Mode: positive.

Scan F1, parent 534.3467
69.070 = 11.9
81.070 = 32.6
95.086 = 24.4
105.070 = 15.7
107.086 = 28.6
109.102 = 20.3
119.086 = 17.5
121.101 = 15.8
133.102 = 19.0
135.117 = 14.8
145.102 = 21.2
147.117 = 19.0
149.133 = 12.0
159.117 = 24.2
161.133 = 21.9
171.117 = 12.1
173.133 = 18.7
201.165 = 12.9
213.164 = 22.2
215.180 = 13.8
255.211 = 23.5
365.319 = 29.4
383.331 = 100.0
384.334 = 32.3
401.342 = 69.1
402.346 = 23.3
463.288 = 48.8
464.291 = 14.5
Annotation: Ion C27H52NO7S+, likely [M+NH4]+ of C27H48O7S; structure open. Likely class: Steroids and steroid derivatives. Estimated probability 0.96. Retention time: 4.5 min.
Fragment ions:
- 463.288 C27H43O4S+ loss of H9NO3
- 255.211 C19H27+
- 215.180 C16H23+
- 213.164 C16H21+
- 201.165 C15H21+
- 173.133 C13H17+
- 171.117 C13H15+
- 161.133 C12H17+
- 159.117 C12H15+
- 149.133 C11H17+
- 147.117 C11H15+
- 145.102 C11H13+
- 135.117 C10H15+
- 133.102 C10H13+
- 121.101 C9H13+
- 119.086 C9H11+
- 109.102 C8H13+
- 107.086 C8H11+
- 105.070 C8H9+
- 95.086 C7H11+
- 81.070 C6H9+
- 69.070 C5H9+
Candidates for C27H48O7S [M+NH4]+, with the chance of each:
- CC(CCCC(C)C1CCC2C3C(O)CC4CC(O)CCC4(C)C3CC(O)C12C)COS(=O)(=O)O (in silico), p=0.13
- not listed, p=0.87

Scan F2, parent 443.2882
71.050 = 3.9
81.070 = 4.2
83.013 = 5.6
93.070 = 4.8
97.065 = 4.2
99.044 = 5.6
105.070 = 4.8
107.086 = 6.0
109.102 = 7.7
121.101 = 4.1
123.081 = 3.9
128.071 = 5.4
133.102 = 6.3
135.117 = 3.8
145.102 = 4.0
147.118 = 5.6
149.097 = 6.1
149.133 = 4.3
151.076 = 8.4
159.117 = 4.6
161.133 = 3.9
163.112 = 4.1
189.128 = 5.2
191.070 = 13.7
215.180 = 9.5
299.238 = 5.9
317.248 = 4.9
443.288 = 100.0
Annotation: Ion C24H40N2NaO4+, likely [M+Na]+ of C24H40N2O4; structure open. Another ion of the same compound would help confirm this. Estimated probability 0.77. Retention time: 4.5 min.
Fragment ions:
- 443.288 C24H40N2NaO4+ (precursor)
- 317.248 C21H33O2+ loss of C3H7N2NaO2
- 299.238 C21H31O+ loss of C3H9N2NaO3
- 215.180 C16H23+
- 191.070 C11H11O3+
- 189.128 C13H17O+
- 163.112 C11H15O+
- 161.133 C12H17+
- 159.117 C12H15+
- 151.076 C9H11O2+
- 149.133 C11H17+
- 149.097 C10H13O+
- 147.118 C11H15+
- 145.102 C11H13+
- 135.117 C10H15+
- 133.102 C10H13+
- 128.071 C6H10NO2+
- 123.081 C8H11O+
- 121.101 C9H13+
- 109.102 C8H13+
- 107.086 C8H11+
- 105.070 C8H9+
- 99.044 C5H7O2+
- 97.065 C6H9O+
- 93.070 C7H9+
- 83.013 C4H3O2+
- 81.070 C6H9+
- 71.050 C4H7O+

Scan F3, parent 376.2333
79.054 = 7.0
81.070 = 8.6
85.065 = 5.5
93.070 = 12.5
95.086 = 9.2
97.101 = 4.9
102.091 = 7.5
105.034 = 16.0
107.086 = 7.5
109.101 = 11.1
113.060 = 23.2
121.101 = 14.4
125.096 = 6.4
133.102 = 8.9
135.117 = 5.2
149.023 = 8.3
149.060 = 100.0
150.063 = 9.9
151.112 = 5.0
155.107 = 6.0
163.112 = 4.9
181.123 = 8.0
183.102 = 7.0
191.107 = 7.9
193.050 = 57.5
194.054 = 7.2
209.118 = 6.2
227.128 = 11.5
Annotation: Best ion formula, uncertain: C18H34NO7+. A better scan would help confirm this. Estimated probability 0.78. Retention time: 4.3 min.
Fragment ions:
- 227.128 C12H19O4+ loss of C6H15NO3
- 193.050 C10H9O4+ loss of C8H25NO3
- 191.107 C12H15O2+ loss of C6H19NO5
- 183.102 C10H15O3+ loss of C8H19NO4
- 181.123 C11H17O2+ loss of C7H17NO5
- 163.112 C11H15O+
- 155.107 C9H15O2+
- 151.112 C10H15O+
- 149.060 C9H9O2+
- 149.023 C8H5O3+
- 135.117 C10H15+
- 133.102 C10H13+
- 125.096 C8H13O+
- 121.101 C9H13+
- 113.060 C6H9O2+
- 109.101 C8H13+
- 107.086 C8H11+
- 105.034 C7H5O+
- 102.091 C5H12NO+
- 97.101 C7H13+
- 95.086 C7H11+
- 93.070 C7H9+
- 85.065 C5H9O+
- 81.070 C6H9+
- 79.054 C6H7+

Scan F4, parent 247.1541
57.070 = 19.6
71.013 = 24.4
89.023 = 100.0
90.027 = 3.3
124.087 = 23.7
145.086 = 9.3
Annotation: [M+H]+ of C12H22O5; best candidate, uncertain: dibutyl (s)-malate, CCCCOC(=O)CC(O)C(=O)OCCCC. Estimated probability 0.67. Retention time: 4.5 min.
Fragment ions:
- 145.086 C7H13O3+ loss of C5H10O2
- 89.023 C3H5O3+ loss of C9H18O2
- 71.013 C3H3O2+ loss of C9H20O3
- 57.070 C4H9+ loss of C8H14O5
Candidates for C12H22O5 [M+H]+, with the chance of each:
- dibutyl (s)-malate, CCCCOC(=O)CC(O)C(=O)OCCCC, p=0.67
- not listed, p=0.33

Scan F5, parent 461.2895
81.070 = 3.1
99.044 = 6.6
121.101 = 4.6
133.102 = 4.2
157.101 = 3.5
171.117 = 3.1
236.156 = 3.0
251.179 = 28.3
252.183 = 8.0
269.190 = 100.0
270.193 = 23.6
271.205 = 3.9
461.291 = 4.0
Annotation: Ion C27H41O6+, likely [M+H]+ of C27H40O6; structure open. Likely class: Steroids and steroid derivatives. Estimated probability 0.88. Retention time: 4.4 min.
Fragment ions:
- 461.291 C27H41O6+ (precursor)
- 269.190 C19H25O+ loss of C8H16O5
- 251.179 C19H23+
- 133.102 C10H13+
- 121.101 C9H13+
- 99.044 C5H7O2+

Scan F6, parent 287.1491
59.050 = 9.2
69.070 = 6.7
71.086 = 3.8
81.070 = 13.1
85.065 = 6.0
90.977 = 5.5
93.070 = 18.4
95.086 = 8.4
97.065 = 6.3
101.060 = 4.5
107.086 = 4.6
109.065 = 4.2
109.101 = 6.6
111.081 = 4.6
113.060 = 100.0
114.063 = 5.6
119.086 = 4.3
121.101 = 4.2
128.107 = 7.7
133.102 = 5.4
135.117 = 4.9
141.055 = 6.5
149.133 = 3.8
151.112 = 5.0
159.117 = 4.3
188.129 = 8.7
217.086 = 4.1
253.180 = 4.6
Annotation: Ion C14H23O6+, likely [M+H]+ of C14H22O6; structure open. Estimated probability 0.83. Retention time: 4.4 min.
Fragment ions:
- 217.086 C13H13O3+ loss of CH10O3
- 159.117 C12H15+ loss of C2H8O6
- 151.112 C10H15O+ loss of C4H8O5
- 141.055 C7H9O3+ loss of C7H14O3
- 135.117 C10H15+ loss of C4H8O6
- 133.102 C10H13+ loss of C4H10O6
- 121.101 C9H13+ loss of C5H10O6
- 119.086 C9H11+ loss of C5H12O6
- 113.060 C6H9O2+ loss of C8H14O4
- 111.081 C7H11O+ loss of C7H12O5
- 109.101 C8H13+ loss of C6H10O6
- 109.065 C7H9O+ loss of C7H14O5
- 107.086 C8H11+ loss of C6H12O6
- 101.060 C5H9O2+ loss of C9H14O4
- 97.065 C6H9O+ loss of C8H14O5
- 95.086 C7H11+ loss of C7H12O6
- 93.070 C7H9+ loss of C7H14O6
- 85.065 C5H9O+
- 81.070 C6H9+
- 69.070 C5H9+
- 59.050 C3H7O+
Candidates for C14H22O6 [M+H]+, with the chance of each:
- C=C(C)C(=O)OCCOCCOCCOC(=O)C(=C)C, p=0.38
- 9,10-dihydro-(6R,11R,12R,14R)-colletodiol, CC1CC(O)C(O)CCC(=O)OC(C)CC=CC(=O)O1, p=0.08
- C=C(C)COC(=O)COC(C)OCC(=O)OCC(=C)C, p=0.05
- not listed, p=0.49

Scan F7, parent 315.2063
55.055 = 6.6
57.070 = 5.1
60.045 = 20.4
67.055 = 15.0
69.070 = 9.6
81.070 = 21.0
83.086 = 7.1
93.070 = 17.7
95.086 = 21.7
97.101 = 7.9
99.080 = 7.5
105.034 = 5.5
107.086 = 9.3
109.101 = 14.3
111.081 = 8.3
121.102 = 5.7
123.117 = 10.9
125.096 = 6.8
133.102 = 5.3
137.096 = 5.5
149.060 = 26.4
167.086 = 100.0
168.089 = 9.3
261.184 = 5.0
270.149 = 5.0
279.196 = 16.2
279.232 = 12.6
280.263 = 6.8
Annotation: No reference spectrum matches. Formula candidates: C19H27N2O2+ (87% of fragment height). Fragments with one fitting formula: 137.096 C9H13O+, 133.102 C10H13+, 125.096 C8H13O+, 123.117 C9H15+, 121.102 C9H13+, 111.081 C7H11O+, 109.101 C8H13+, 107.086 C8H11+, 99.080 C6H11O+, 97.101 C7H13+, 95.086 C7H11+, 93.070 C7H9+, 83.086 C6H11+, 81.070 C6H9+, 69.070 C5H9+, 67.055 C5H7+, 60.045 C2H6NO+, 57.070 C4H9+, 55.055 C4H7+. Retention time: 4.4 min.

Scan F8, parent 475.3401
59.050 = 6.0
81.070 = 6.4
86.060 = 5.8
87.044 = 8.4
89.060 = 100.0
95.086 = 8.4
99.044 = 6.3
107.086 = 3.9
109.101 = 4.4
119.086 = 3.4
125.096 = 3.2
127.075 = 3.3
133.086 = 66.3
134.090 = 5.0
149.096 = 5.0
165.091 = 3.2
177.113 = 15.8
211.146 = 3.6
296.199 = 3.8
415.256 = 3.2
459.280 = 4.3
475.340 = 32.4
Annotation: Best ion formula, uncertain: C27H48NaO5+. Another ion of the same compound would help confirm this. Estimated probability 0.63. Retention time: 4.4 min.
Fragment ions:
- 475.340 C27H48NaO5+ (precursor)
- 149.096 C10H13O+
- 109.101 C8H13+
- 99.044 C5H7O2+
- 95.086 C7H11+
- 87.044 C4H7O2+
- 81.070 C6H9+
- 59.050 C3H7O+

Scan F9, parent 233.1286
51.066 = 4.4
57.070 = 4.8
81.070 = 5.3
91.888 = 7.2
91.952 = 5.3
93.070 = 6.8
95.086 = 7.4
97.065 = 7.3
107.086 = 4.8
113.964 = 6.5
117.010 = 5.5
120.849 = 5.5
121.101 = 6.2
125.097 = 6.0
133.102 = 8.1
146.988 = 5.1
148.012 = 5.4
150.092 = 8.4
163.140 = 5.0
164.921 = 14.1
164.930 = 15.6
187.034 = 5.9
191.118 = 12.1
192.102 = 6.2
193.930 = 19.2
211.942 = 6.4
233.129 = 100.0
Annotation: Best ion formula, uncertain: C13H17N2O2+. Retention time: 4.4 min.

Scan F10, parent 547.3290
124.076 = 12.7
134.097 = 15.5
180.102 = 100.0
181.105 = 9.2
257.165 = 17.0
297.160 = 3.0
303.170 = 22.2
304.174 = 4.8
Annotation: Best ion formula, uncertain: C32H43N4O4+. Estimated probability 0.58. Retention time: 4.3 min.
Fragment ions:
- 303.170 C17H23N2O3+
- 257.165 C16H21N2O+
- 180.102 C10H14NO2+
- 134.097 C9H12N+
- 124.076 C7H10NO+

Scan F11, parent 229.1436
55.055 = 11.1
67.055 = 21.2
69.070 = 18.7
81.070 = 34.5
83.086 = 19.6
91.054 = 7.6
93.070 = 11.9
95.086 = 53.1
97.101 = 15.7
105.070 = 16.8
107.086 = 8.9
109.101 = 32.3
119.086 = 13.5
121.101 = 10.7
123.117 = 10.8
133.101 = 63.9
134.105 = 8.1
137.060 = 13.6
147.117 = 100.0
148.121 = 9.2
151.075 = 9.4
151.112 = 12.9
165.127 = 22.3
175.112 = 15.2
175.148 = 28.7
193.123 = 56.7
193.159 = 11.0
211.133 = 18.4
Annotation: A weak lead: FA 12:2;O2, C12H20O4, [M+H]+. Estimated probability 0.68. Retention time: 4.4 min.
Fragment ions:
- 211.133 C12H19O3+ loss of H2O
- 193.123 C12H17O2+ loss of 2 H2O
- 175.112 C12H15O+ loss of 3 H2O
- 165.127 C11H17O+ loss of CH2O2 + H2O
- 151.112 C10H15O+ loss of C2H6O3
- 151.075 C9H11O2+ loss of C3H10O2
- 147.117 C11H15+ loss of CH6O4
- 133.101 C10H13+ loss of C2H8O4
- 123.117 C9H15+ loss of C3H6O4
- 121.101 C9H13+ loss of C3H8O4
- 119.086 C9H11+ loss of C3H10O4
- 109.101 C8H13+ loss of C4H8O4
- 107.086 C8H11+ loss of C4H10O4
- 105.070 C8H9+ loss of C4H12O4
- 97.101 C7H13+ loss of C5H8O4
- 95.086 C7H11+ loss of C5H10O4
- 93.070 C7H9+ loss of C5H12O4
- 91.054 C7H7+ loss of C5H14O4
- 83.086 C6H11+ loss of C6H10O4
- 81.070 C6H9+ loss of C6H12O4
- 69.070 C5H9+ loss of C7H12O4
- 67.055 C5H7+ loss of C7H14O4
- 55.055 C4H7+ loss of C8H14O4

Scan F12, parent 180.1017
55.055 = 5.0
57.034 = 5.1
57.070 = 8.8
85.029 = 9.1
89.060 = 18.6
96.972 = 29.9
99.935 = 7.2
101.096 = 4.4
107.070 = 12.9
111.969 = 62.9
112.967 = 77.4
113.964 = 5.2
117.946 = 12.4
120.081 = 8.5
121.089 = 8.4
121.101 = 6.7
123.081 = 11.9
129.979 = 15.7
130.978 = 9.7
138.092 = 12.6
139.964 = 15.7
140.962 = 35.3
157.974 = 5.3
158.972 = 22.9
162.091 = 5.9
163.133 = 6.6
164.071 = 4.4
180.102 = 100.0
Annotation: Ion C10H14NO2+, likely [M+H]+ of C10H13NO2; structure open. Some main peaks are unassigned, so the spectrum may be mixed. Retention time: 4.5 min.

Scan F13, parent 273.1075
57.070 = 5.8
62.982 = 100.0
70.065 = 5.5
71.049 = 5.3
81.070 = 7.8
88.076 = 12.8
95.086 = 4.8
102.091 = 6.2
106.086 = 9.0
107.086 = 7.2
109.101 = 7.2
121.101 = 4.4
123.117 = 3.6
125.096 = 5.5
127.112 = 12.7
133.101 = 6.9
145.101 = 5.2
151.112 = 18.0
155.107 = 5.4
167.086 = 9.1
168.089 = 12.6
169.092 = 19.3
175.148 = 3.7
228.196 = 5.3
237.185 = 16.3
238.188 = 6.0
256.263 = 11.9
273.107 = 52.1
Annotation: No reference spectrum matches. Formula: undetermined. Fragments with one fitting formula: 145.101 C11H13+, 133.101 C10H13+, 107.086 C8H11+, 106.086 C4H12NO2+, 102.091 C5H12NO+, 88.076 C4H10NO+, 81.070 C6H9+, 71.049 C4H7O+, 70.065 C4H8N+, 57.070 C4H9+. Retention time: 4.4 min.

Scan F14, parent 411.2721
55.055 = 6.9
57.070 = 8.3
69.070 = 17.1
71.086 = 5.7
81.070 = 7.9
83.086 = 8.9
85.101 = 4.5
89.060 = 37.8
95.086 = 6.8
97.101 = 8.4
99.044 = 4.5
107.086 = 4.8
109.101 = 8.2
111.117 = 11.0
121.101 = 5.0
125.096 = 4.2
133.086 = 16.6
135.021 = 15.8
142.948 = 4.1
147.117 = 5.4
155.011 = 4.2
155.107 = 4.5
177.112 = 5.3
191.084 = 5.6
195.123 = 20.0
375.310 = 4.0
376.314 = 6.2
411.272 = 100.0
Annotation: Best ion formula, uncertain: C21H40NaO6+. Another ion of the same compound would help confirm this. Estimated probability 0.78. Retention time: 4.6 min.
Fragment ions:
- 411.272 C21H40NaO6+ (precursor)
- 195.123 C8H19O5+
- 155.107 C9H15O2+
- 147.117 C11H15+
- 125.096 C8H13O+
- 121.101 C9H13+
- 111.117 C8H15+
- 109.101 C8H13+
- 107.086 C8H11+
- 99.044 C5H7O2+
- 97.101 C7H13+
- 95.086 C7H11+
- 85.101 C6H13+
- 83.086 C6H11+
- 81.070 C6H9+
- 71.086 C5H11+
- 69.070 C5H9+
- 57.070 C4H9+
- 55.055 C4H7+

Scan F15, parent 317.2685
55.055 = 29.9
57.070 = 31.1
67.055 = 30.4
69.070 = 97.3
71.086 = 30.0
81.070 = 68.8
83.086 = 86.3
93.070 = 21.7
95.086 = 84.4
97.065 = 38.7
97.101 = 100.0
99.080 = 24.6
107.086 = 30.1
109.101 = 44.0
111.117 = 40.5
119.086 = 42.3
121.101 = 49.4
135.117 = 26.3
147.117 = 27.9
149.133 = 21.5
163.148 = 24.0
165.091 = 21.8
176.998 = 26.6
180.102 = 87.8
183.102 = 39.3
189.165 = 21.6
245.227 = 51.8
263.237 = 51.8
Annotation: [M+H]+ of C18H36O4; probably 9,10-Dihydroxystearic acid, CCCCCCCCC(O)C(O)CCCCCCCC(=O)O or a near isomer. Estimated probability 0.81. Retention time: 4.5 min.
Fragment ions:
- 263.237 C18H31O+ loss of 3 H2O
- 245.227 C18H29+ loss of H8O4
- 163.148 C12H19+ loss of C6H18O4
- 149.133 C11H17+ loss of C7H20O4
- 147.117 C11H15+ loss of C7H22O4
- 135.117 C10H15+ loss of C8H22O4
- 121.101 C9H13+ loss of C9H24O4
- 119.086 C9H11+ loss of C9H26O4
- 111.117 C8H15+
- 109.101 C8H13+
- 107.086 C8H11+
- 99.080 C6H11O+
- 97.101 C7H13+
- 97.065 C6H9O+
- 95.086 C7H11+
- 93.070 C7H9+
- 83.086 C6H11+
- 81.070 C6H9+
- 71.086 C5H11+
- 69.070 C5H9+
- 67.055 C5H7+
- 57.070 C4H9+
- 55.055 C4H7+

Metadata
Organism: Homo sapiens
Mass spectrometer: Q Exactive
Study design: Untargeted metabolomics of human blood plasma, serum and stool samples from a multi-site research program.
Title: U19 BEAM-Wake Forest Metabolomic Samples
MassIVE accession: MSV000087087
